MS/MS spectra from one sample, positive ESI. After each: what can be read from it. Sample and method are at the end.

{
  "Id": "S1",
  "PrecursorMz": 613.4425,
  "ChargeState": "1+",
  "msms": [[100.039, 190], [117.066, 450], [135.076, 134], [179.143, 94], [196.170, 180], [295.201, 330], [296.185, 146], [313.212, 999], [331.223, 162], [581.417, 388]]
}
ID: Fragments with one fitting formula: 117.066 C4H9N2O2+, 100.039 C4H6NO2+. RT = 627 s

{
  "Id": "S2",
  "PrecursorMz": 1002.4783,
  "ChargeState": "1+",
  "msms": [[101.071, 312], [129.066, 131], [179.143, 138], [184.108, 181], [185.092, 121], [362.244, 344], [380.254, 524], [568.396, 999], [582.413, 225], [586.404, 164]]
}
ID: Fragments with one fitting formula: 129.066 C5H9N2O2+, 101.071 C4H9N2O+. RT = 587 s

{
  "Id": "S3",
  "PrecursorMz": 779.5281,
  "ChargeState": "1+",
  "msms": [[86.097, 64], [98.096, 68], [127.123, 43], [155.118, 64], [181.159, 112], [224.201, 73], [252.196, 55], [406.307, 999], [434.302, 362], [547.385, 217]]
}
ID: Fragments with one fitting formula: 155.118 C8H15N2O+, 98.096 C6H12N+, 86.097 C5H12N+. RT = 591 s

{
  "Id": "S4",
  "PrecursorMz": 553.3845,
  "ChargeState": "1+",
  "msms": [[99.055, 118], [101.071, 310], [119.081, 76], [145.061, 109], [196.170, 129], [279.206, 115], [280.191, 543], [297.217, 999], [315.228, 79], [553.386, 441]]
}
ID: Fragments with one fitting formula: 145.061 C5H9N2O3+, 119.081 C4H11N2O2+, 101.071 C4H9N2O+, 99.055 C4H7N2O+. RT = 596 s

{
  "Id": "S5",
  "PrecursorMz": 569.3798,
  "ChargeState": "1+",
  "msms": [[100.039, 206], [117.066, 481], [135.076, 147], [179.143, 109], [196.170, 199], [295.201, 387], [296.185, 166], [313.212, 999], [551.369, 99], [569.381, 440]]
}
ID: Fragments with one fitting formula: 117.066 C4H9N2O2+, 100.039 C4H6NO2+. RT = 595 s

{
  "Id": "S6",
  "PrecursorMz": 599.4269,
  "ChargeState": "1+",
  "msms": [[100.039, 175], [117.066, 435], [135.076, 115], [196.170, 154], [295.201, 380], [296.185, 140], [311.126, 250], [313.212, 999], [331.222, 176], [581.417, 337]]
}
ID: Fragments with one fitting formula: 117.066 C4H9N2O2+, 100.039 C4H6NO2+. RT = 597 s

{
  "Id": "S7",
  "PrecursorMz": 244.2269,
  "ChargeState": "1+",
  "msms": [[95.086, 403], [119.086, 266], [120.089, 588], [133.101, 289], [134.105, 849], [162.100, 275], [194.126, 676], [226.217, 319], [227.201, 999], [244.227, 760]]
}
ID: Not annotated. RT = 590 s

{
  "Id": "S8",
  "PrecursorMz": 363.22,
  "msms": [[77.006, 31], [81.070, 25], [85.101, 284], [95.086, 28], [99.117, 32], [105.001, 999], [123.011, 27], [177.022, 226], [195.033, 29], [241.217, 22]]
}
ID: Fragments with one fitting formula: 85.101 C6H13+. RT = 627 s

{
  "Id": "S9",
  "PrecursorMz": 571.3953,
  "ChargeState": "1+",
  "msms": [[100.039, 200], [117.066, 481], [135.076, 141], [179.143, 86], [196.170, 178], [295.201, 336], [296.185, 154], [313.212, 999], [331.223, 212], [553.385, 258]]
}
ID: Fragments with one fitting formula: 117.066 C4H9N2O2+, 100.039 C4H6NO2+. RT = 586 s

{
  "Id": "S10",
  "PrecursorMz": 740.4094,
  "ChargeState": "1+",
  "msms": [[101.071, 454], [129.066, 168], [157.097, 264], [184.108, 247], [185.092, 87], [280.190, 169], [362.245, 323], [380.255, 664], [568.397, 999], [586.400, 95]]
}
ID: Fragments with one fitting formula: 157.097 C7H13N2O2+, 129.066 C5H9N2O2+, 101.071 C4H9N2O+. RT = 584 s

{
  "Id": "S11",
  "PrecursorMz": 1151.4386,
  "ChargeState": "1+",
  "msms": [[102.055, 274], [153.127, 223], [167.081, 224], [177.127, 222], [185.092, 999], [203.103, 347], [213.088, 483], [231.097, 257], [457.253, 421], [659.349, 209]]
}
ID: Fragments with one fitting formula: 153.127 C10H17O+, 102.055 C4H8NO2+. RT = 592 s

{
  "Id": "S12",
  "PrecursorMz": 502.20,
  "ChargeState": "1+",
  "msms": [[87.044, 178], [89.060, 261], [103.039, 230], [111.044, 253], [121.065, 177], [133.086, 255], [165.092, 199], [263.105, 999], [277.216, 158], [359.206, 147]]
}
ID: Fragments with one fitting formula: 165.092 C10H13O2+, 133.086 C6H13O3+, 121.065 C8H9O+, 111.044 C6H7O2+, 103.039 C4H7O3+, 89.060 C4H9O2+, 87.044 C4H7O2+. RT = 623 s

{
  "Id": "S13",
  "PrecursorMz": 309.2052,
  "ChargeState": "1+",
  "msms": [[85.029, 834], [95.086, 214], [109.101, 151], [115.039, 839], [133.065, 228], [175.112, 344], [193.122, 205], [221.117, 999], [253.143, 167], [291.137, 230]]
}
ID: Fragments with one fitting formula: 115.039 C5H7O3+, 109.101 C8H13+, 95.086 C7H11+, 85.029 C4H5O2+. RT = 617 s

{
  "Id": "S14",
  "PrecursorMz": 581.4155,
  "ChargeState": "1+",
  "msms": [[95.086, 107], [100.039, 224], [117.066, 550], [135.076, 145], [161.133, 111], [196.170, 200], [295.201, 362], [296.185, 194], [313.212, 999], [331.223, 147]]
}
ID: Fragments with one fitting formula: 161.133 C12H17+, 117.066 C4H9N2O2+, 100.039 C4H6NO2+, 95.086 C7H11+. RT = 634 s

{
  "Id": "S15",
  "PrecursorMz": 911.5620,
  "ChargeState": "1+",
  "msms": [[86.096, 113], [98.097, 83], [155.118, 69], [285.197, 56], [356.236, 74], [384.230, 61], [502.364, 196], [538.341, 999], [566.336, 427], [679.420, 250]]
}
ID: Fragments with one fitting formula: 155.118 C8H15N2O+, 98.097 C6H12N+, 86.096 C5H12N+. RT = 600 s

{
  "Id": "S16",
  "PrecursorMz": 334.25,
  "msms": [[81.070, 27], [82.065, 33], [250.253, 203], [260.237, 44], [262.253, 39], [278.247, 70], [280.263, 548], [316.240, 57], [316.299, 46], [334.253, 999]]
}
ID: Fragments with one fitting formula: 82.065 C5H8N+. RT = 590 s

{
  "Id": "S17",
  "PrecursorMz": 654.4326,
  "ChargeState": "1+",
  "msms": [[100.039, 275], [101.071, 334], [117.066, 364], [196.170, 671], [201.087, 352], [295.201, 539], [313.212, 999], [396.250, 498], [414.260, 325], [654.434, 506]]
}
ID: Fragments with one fitting formula: 117.066 C4H9N2O2+, 101.071 C4H9N2O+, 100.039 C4H6NO2+. RT = 603 s

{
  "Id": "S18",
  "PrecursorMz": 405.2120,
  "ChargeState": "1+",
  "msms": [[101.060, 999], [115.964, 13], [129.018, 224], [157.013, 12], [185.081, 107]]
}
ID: Fragments with one fitting formula: 101.060 C5H9O2+. RT = 601 s

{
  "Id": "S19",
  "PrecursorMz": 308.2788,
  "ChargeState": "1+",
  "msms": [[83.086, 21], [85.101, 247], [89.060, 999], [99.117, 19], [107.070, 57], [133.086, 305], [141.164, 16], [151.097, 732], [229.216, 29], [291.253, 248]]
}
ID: Fragments with one fitting formula: 107.070 C4H11O3+, 89.060 C4H9O2+, 85.101 C6H13+. RT = 621 s

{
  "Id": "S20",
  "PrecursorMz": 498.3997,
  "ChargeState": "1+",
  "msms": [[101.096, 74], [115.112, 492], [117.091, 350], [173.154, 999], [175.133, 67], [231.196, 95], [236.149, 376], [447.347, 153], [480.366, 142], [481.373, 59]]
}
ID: Fragments with one fitting formula: 173.154 C10H21O2+, 117.091 C6H13O2+, 115.112 C7H15O+, 101.096 C6H13O+. RT = 619 s

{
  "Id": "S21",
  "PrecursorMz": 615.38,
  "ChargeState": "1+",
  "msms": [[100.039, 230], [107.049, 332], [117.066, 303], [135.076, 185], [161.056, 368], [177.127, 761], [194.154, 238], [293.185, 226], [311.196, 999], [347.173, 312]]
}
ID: Fragments with one fitting formula: 117.066 C4H9N2O2+, 107.049 C7H7O+, 100.039 C4H6NO2+. RT = 635 s

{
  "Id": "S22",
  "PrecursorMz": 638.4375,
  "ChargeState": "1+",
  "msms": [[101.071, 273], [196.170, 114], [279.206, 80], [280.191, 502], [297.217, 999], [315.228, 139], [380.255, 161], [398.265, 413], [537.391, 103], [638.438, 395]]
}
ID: Fragments with one fitting formula: 101.071 C4H9N2O+. RT = 607 s

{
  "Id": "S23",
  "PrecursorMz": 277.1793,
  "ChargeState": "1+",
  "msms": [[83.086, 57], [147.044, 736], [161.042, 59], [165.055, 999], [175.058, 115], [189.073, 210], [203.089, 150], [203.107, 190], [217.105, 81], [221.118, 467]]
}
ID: Fragments with one fitting formula: 83.086 C6H11+. RT = 602 s

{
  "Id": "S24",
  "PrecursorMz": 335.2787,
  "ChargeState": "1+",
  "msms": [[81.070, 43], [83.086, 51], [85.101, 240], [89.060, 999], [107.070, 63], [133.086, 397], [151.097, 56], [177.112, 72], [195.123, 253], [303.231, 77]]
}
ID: Fragments with one fitting formula: 133.086 C6H13O3+, 107.070 C4H11O3+, 89.060 C4H9O2+, 85.101 C6H13+, 83.086 C6H11+. RT = 620 s

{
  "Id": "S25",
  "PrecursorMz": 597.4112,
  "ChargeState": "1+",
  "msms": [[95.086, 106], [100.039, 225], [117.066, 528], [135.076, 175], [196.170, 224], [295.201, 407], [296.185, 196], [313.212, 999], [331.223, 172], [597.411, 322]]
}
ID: Fragments with one fitting formula: 117.066 C4H9N2O2+, 100.039 C4H6NO2+, 95.086 C7H11+. RT = 604 s

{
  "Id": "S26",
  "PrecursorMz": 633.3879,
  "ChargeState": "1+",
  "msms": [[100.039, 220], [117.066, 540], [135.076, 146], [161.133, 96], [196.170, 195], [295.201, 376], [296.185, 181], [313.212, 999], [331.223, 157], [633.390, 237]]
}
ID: Fragments with one fitting formula: 161.133 C12H17+, 117.066 C4H9N2O2+, 100.039 C4H6NO2+. RT = 613 s

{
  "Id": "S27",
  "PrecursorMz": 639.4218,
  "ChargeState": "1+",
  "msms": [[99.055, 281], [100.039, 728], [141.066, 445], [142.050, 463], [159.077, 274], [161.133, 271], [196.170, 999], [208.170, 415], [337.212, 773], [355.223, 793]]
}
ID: Fragments with one fitting formula: 161.133 C12H17+, 142.050 C6H8NO3+, 141.066 C6H9N2O2+, 100.039 C4H6NO2+, 99.055 C4H7N2O+. RT = 630 s

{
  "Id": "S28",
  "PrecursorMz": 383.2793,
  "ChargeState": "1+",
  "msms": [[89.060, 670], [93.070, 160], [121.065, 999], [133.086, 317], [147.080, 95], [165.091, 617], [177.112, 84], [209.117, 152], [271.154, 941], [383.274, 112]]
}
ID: Fragments with one fitting formula: 133.086 C6H13O3+, 121.065 C8H9O+, 93.070 C7H9+, 89.060 C4H9O2+. RT = 626 s

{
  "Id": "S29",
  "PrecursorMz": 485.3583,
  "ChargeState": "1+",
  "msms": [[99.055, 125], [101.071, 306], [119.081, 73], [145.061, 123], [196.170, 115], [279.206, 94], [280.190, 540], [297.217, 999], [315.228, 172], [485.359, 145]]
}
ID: Fragments with one fitting formula: 145.061 C5H9N2O3+, 119.081 C4H11N2O2+, 101.071 C4H9N2O+, 99.055 C4H7N2O+. RT = 595 s

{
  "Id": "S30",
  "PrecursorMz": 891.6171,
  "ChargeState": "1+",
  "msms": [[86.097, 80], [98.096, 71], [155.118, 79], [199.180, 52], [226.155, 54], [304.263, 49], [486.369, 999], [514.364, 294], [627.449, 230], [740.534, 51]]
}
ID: Fragments with one fitting formula: 155.118 C8H15N2O+, 98.096 C6H12N+, 86.097 C5H12N+. RT = 611 s

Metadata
Source given for the study: environmental samples
Mass spectrometer: Q Exactive
Preparation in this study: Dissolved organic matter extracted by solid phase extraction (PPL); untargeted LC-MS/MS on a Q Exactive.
Run details: setting: coral reef incubation experiment; extract: solid phase extraction PPL; material: coral reef dissolved organic matter (PPL extract)
Title: Coral reef DOM - REACTOME Hawaii 2017
Tags: Coral, Incubation, Marine DOM
